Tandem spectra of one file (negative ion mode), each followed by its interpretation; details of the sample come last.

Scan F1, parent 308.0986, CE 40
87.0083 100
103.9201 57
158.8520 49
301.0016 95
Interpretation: Likely formula C11H19NO9 ([M-H]-, ion C11H18NO9-). Some main peaks are unassigned, so the spectrum may be mixed. The spectrum may be mixed. Eluted at 0.8 min.

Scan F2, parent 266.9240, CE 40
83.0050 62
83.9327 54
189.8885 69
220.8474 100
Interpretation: Reads as inorganic or metal-containing ion. The spectrum may be mixed. Eluted at 0.8 min.

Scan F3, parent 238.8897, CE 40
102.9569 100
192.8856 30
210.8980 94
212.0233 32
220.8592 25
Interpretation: Reads as inorganic or metal-containing ion. The spectrum may be mixed. Eluted at 0.8 min.

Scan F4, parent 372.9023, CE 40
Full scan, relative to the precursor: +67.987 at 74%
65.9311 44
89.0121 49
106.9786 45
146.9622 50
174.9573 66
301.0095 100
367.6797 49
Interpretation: Reads as inorganic or metal-containing ion. Eluted at 0.8 min.

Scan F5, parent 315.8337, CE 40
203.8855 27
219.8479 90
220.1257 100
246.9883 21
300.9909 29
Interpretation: Reads as inorganic or metal-containing ion. This scan alone may not settle the call. Eluted at 0.8 min.

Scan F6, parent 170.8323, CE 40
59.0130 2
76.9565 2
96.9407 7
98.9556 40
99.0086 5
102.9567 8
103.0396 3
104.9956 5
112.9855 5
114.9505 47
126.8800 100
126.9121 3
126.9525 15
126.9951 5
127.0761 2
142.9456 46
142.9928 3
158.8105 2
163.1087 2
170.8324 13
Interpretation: Reads as inorganic or metal-containing ion. The spectrum may be mixed. Eluted at 0.8 min.

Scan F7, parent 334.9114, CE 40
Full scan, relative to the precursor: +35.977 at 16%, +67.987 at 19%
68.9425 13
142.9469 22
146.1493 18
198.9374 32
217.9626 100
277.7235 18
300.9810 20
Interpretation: Reads as inorganic or metal-containing ion. Eluted at 0.8 min.

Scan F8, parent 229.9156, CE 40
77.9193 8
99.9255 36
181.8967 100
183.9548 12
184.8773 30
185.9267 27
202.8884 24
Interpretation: Reads as inorganic or metal-containing ion. The spectrum may be mixed. Eluted at 0.9 min.

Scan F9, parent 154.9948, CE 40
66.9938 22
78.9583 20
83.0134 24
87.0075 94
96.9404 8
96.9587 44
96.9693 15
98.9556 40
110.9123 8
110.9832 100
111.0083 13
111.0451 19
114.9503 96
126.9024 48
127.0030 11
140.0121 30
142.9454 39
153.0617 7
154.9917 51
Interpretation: No confident match or formula. The spectrum may be mixed. Eluted at 0.9 min.

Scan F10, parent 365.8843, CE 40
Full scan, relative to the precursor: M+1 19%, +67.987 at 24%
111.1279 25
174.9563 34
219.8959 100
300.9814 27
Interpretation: Reads as inorganic or metal-containing ion. Eluted at 0.9 min.

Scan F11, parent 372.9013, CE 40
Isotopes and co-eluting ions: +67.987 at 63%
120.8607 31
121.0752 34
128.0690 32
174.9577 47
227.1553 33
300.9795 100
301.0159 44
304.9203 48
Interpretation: Reads as inorganic or metal-containing ion. This scan alone may not settle the call. Eluted at 0.9 min.

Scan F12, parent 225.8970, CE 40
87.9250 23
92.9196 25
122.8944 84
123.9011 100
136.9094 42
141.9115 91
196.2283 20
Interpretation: Reads as inorganic or metal-containing ion. Eluted at 0.9 min.

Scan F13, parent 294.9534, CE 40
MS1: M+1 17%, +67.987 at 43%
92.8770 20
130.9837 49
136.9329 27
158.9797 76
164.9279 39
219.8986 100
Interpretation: Reads as inorganic or metal-containing ion. Eluted at 0.9 min.

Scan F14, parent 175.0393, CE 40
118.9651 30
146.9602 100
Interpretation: Tentative composition C10H7O3-. This ion alone may not settle the call. Some main peaks are unassigned, so the spectrum may be mixed. The spectrum may be mixed. Eluted at 0.9 min.

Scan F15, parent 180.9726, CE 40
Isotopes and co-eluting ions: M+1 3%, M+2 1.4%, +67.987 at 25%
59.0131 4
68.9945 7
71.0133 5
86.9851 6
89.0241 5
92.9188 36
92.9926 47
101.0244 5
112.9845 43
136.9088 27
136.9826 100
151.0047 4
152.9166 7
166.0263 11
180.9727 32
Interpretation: Reads as inorganic or metal-containing ion. Eluted at 0.9 min.

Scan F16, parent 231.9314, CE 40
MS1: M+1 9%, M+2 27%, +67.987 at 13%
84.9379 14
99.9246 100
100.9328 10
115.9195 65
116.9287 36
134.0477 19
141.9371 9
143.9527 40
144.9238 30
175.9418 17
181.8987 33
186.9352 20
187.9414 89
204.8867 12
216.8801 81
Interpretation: Reads as inorganic or metal-containing ion. Eluted at 0.9 min.

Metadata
Organism or sample type: Triticum aestivum
Mass spectrometer: Thermo Q Exactive HF-X Orbitrap
Method: negative polarity, C18
Extract: 80% methanol
Strain: Zhengmai 7698
Material: grain
Run details: chromatography: Reversed phase; Thermo Hypersil GOLD C18 (100 x 2.1mm, 1.9um); cultivar: ZM7698
Study: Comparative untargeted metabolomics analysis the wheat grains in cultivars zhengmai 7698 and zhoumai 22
